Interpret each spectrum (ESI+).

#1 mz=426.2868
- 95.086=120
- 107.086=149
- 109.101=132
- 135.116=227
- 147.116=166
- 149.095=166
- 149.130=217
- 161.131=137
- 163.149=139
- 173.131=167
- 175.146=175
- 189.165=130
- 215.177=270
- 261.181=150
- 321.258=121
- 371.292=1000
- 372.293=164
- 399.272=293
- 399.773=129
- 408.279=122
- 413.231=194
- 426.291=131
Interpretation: Mass differences fit H2O to 408.279. By mass alone: 135.116 C10H15+, 109.101 C8H13+, 107.086 C8H11+, 95.086 C7H11+. No formula scored well. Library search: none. Retention 7.3 min.

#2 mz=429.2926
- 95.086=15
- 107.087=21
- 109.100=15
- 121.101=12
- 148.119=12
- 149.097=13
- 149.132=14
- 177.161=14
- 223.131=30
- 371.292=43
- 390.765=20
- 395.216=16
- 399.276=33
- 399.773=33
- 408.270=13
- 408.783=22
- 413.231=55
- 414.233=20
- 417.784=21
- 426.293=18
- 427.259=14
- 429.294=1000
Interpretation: Tentative composition C25H42NaO4+. A better scan would help confirm this. Retention 7.2 min.

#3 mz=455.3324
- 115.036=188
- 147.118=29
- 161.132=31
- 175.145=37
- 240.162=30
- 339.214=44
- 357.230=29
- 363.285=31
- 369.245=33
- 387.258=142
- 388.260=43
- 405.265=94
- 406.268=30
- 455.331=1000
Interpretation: Composition C24H48NaO6+; not identified further. A better scan would help confirm this. Retention 7.5 min.

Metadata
Species: Mus musculus
Acquired on: maXis
Preparation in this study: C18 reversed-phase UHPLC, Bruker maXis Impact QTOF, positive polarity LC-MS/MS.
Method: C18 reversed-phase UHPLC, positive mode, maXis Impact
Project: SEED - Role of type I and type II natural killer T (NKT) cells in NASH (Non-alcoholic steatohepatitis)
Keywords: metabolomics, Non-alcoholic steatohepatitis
